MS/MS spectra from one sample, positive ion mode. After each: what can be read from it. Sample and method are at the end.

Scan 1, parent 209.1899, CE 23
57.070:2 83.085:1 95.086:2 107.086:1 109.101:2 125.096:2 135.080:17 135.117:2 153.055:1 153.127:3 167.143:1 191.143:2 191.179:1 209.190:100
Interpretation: Ion C14H25O+, likely [M+H]+ of C14H24O; structure open. The spectrum may be mixed. Eluted at 2.2 min.

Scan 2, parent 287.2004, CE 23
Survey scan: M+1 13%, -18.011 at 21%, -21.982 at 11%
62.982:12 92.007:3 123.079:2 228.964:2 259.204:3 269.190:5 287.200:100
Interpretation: Ion formula probably C19H27O2+. This scan alone may not settle the call. Eluted at 2.2 min.

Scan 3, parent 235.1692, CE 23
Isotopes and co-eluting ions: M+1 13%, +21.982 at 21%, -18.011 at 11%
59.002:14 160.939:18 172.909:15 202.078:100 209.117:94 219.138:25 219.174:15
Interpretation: Ion formula probably C15H23O2+. Much of the strong signal is not assigned to this ion. Eluted at 2.1 min.

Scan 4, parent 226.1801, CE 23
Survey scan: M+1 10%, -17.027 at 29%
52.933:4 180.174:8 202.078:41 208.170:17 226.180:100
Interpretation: Ion formula probably C13H24NO2+. Eluted at 2.1 min.

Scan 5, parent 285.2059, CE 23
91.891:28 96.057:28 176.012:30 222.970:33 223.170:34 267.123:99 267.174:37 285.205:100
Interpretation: Ion formula probably C16H29O4+. This ion alone may not settle the call. The spectrum may be mixed. Eluted at 2.1 min.

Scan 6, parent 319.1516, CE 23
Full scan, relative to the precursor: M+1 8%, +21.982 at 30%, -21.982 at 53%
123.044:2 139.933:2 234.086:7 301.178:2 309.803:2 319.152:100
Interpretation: Ion formula probably C16H24NaO5+. Estimated probability 0.52. Eluted at 2.2 min.
Assigned peaks: 319.152: C16H24NaO5+ precursor; 234.086: C11H15NaO4+•; 123.044: C7H7O2+

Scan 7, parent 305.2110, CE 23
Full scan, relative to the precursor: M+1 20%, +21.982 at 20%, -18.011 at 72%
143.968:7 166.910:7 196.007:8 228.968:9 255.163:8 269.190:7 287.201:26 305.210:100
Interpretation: [M+H]+ of C19H28O3; best candidate, uncertain: 7a hydroxy dhea, CC12CCC3C(C(O)C=C4CC(O)CCC43C)C1CCC2=O. Eluted at 2.1 min.

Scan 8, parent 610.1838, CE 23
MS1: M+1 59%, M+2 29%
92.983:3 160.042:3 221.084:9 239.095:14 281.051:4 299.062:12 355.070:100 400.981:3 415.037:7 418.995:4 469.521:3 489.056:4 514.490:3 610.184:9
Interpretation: Likely siloxane background ion. Estimated probability 0.95. Eluted at 2.1 min.

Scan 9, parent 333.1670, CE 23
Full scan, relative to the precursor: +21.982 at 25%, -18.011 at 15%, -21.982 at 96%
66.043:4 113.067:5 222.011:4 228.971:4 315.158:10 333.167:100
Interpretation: Ion formula probably C17H26NaO5+. Eluted at 2.2 min.

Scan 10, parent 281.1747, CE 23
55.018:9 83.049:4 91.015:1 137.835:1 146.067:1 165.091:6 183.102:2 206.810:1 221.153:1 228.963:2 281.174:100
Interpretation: Ion formula probably C16H25O4+. Estimated probability 0.68. The spectrum may be mixed. Eluted at 2.1 min.
Assigned peaks: 281.174: C16H25O4+ precursor; 221.153: C14H21O2+; 183.102: C10H15O3+; 165.091: C10H13O2+; 83.049: C5H7O+; 55.018: C3H3O+

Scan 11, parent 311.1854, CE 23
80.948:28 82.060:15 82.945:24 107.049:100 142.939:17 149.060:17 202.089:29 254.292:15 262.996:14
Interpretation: Ion formula probably C17H27O5+. This ion alone may not settle the call. The spectrum may be mixed. Eluted at 2.2 min.

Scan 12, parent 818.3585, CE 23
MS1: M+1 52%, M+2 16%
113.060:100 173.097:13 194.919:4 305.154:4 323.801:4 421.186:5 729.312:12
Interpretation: Ion formula probably C41H56NO16+. Estimated probability 0.57. Eluted at 2.1 min.
Assigned peaks: 729.312: C38H49O14+; 421.186: C22H29O8+; 305.154: C21H21O2+; 173.097: C12H13O+; 113.060: C6H9O2+

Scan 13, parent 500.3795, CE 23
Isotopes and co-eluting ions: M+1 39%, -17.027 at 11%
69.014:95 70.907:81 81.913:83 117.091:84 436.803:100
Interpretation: Ion formula probably C24H54NO9+. This scan alone may not settle the call. Eluted at 2.2 min.

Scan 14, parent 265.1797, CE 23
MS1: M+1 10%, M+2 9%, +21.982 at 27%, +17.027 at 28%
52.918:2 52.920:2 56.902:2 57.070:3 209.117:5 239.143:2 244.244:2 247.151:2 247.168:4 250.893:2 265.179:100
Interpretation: Ion formula probably C16H25O3+. Eluted at 2.1 min.

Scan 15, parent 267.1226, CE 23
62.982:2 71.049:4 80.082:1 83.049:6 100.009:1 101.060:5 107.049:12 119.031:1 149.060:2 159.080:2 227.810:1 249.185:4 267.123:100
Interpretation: Ion C14H19O5+, likely [M+H]+ of C14H18O5; structure open. Estimated probability 0.76. The spectrum may be mixed. Eluted at 2.2 min.
Assigned peaks: 267.123: C14H19O5+ precursor; 159.080: C11H11O+; 149.060: C9H9O2+; 107.049: C7H7O+; 101.060: C5H9O2+; 83.049: C5H7O+; 71.049: C4H7O+
Structure candidates for C14H18O5 [M+H]+, most likely first: COC1CC(O)C2OC(c3ccccc3)OCC2O1, p=0.09; Methyl 4,6-O-benzylidene-3-deoxy-a-glucopyranoside, COC1OC2COC(c3ccccc3)OC2CC1O, p=0.08; CC1OC2COC(c3ccccc3)OC2C(O)C1O, p=0.05; O=C(CCc1ccc(O)cc1)OCC1(CO)COC1 (in silico), p=0.04; [5-(hydroxymethyl)-2-phenyl-1,3-dioxan-5-yl]methyl acetate, CC(=O)OCC1(CO)COC(c2ccccc2)OC1 (in silico), p=0.03; none of these, p=0.71

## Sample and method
Species: Homo sapiens
Mass spectrometer: Thermo Orbitrap Exploris 240
Study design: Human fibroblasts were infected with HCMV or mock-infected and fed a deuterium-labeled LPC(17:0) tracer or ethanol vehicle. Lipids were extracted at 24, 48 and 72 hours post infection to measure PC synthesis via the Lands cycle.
Sample metadata: material: cultured fibroblast cells; time: 48 hours post infection; strain: HFF-hTERT fibroblasts; treatment: HCMV infection (TB40/E-GFP); chromatography: Reversed phase; Phenomenex Kinetex C18 (100 x 2.1mm,2.6um)
Title: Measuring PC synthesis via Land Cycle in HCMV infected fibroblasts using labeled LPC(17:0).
